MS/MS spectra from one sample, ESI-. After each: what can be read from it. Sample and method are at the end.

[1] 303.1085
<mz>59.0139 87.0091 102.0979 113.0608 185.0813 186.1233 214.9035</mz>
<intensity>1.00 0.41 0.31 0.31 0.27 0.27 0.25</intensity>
<assignment>"C2H3O2-" "C3H3O3-" "" "C6H9O2-" "C9H13O4-" "" ""</assignment>
Annotation?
Ion formula probably C13H19O8-. The spectrum may be mixed. Eluted at 14.3 min. Collision energy 30.

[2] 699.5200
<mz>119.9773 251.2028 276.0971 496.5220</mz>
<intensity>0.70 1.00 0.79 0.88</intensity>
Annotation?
Ion formula probably C43H71O7-. A better scan would help confirm this. The spectrum may be mixed. Eluted at 14.3 min. Collision energy 30.

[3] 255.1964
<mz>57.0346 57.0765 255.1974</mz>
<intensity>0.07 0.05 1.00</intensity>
<assignment>"C3H5O-" "" "C15H27O3- precursor"</assignment>
What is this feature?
Ion formula probably C15H27O3-. A better scan would help confirm this. The spectrum may be mixed. Eluted at 14.3 min. Collision energy 30.

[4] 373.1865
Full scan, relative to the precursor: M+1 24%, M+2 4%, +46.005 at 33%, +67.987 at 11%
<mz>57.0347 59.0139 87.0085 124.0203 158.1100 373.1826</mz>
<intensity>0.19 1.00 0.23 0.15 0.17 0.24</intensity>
<assignment>"C3H5O-" "C2H3O2-" "C3H3O3-" "" "C12H14-•" "C18H29O8- precursor"</assignment>
What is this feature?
Ion formula probably C18H29O8-. Eluted at 14.3 min. Collision energy 30.

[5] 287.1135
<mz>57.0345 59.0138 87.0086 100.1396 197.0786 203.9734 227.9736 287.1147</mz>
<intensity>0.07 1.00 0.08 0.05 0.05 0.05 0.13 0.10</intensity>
<assignment>"C3H5O-" "C2H3O2-" "C3H3O3-" "" "" "" "" "C13H19O7- precursor"</assignment>
Identity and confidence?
Ion formula probably C13H19O7-. The spectrum may be mixed. Eluted at 14.3 min. Collision energy 30.

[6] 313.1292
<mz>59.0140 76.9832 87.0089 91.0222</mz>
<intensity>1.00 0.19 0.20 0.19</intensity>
<assignment>"C2H3O2-" "" "C3H3O3-" ""</assignment>
What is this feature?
Ion formula probably C15H21O7-. A better scan would help confirm this. The spectrum may be mixed. Eluted at 14.3 min. Collision energy 30.

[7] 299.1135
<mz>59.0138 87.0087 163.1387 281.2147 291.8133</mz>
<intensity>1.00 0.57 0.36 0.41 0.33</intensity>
<assignment>"C2H3O2-" "C3H3O3-" "" "" ""</assignment>
Identity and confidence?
Ion formula probably C14H19O7-. The spectrum may be mixed. Eluted at 14.3 min. Collision energy 30.

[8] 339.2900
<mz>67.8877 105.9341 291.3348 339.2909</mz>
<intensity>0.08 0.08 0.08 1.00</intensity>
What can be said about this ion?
Ion formula probably C21H39O3-. The spectrum may be mixed. Eluted at 14.3 min. Collision energy 30.

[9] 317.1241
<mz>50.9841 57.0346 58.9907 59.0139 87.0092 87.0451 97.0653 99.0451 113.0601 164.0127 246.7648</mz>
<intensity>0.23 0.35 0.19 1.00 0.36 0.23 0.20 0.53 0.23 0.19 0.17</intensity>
<assignment>"" "C3H5O-" "" "C2H3O2-" "C3H3O3-" "C4H7O2-" "C6H9O-" "C5H7O2-" "C6H9O2-" "" ""</assignment>
Identity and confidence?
Ion formula probably C14H21O8-. The spectrum may be mixed. Eluted at 14.3 min. Collision energy 30.

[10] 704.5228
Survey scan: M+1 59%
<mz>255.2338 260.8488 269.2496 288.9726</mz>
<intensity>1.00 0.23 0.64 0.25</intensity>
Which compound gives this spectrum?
Probably PE 33:0, C38H76NO8P, as [M-H]-. Eluted at 14.3 min. Collision energy 30.

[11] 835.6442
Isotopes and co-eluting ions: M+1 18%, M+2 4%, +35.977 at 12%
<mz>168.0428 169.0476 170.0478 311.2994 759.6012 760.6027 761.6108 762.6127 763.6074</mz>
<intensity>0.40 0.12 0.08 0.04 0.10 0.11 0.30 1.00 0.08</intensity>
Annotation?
Ion formula probably C45H90N2O9P-. The selected precursor is its M+2 isotope peak. Eluted at 14.3 min. Collision energy 30.

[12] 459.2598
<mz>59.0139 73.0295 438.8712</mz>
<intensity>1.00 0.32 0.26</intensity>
<assignment>"C2H3O2-" "C3H5O2-" ""</assignment>
Best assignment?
Ion formula probably C23H39O9-. A better scan would help confirm this. The spectrum may be mixed. Eluted at 14.3 min. Collision energy 30.

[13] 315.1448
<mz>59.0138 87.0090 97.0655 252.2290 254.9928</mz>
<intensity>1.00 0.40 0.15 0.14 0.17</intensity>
<assignment>"C2H3O2-" "C3H3O3-" "C6H9O-" "" ""</assignment>
What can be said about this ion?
Ion formula probably C15H23O7-. A better scan would help confirm this. The spectrum may be mixed. Eluted at 14.3 min. Collision energy 30.

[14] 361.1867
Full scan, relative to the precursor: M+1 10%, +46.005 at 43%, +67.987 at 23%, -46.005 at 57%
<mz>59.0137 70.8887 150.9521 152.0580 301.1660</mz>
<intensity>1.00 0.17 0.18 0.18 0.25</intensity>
<assignment>"C2H3O2-" "" "" "" "C15H25O6-"</assignment>
Which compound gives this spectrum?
Ion formula probably C17H29O8-. Eluted at 14.3 min. Collision energy 30.

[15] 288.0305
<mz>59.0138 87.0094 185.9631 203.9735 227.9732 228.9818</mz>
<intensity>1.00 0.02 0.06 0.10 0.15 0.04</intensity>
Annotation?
Candidate ion formulas, none certain: C11H12Cl2N3O2-, score 0.40. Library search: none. The spectrum may be mixed. Eluted at 14.3 min. Collision energy 30.

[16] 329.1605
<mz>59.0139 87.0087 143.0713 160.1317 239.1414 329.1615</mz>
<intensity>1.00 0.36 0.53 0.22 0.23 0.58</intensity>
<assignment>"C2H3O2-" "C3H3O3-" "C7H11O3-" "" "" "C16H25O7- precursor"</assignment>
Best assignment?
Ion formula C16H25O7-; adduct and structure open. A better scan would help confirm this. The spectrum may be mixed. Eluted at 14.3 min. Collision energy 30.

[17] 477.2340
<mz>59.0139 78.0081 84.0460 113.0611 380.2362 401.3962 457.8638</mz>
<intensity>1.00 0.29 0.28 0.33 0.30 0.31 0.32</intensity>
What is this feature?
Ion formula probably C22H37O11-. A better scan would help confirm this. The spectrum may be mixed. Eluted at 14.3 min. Collision energy 30.

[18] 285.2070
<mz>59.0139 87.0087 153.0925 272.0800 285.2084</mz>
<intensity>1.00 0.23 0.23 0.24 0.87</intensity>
<assignment>"C2H3O2-" "C3H3O3-" "C9H13O2-" "" "C16H29O4- precursor"</assignment>
Annotation?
C16H29O4-; most likely C16H30O4 as [M-H]-. No structure assigned. The spectrum may be mixed. Eluted at 14.3 min. Collision energy 30.

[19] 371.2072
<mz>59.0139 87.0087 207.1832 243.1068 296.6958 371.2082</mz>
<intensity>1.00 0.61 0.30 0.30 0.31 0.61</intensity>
<assignment>"C2H3O2-" "C3H3O3-" "" "" "" "C19H31O7- precursor"</assignment>
What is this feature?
Ion formula probably C19H31O7-. The spectrum may be mixed. Eluted at 14.3 min. Collision energy 30.

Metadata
Sample origin: Caenorhabditis elegans
Mass spectrometer: Thermo Orbitrap ID-X Tribrid
Medium: NGM plates with OP50, 51 mM NaCl
Genotype: wild type
Method: negative mode lipidomics, C18
Material: whole worms (day 1 adults)
Time: day 1 adult
This injection: sample source: C.Elegans tissue
Study: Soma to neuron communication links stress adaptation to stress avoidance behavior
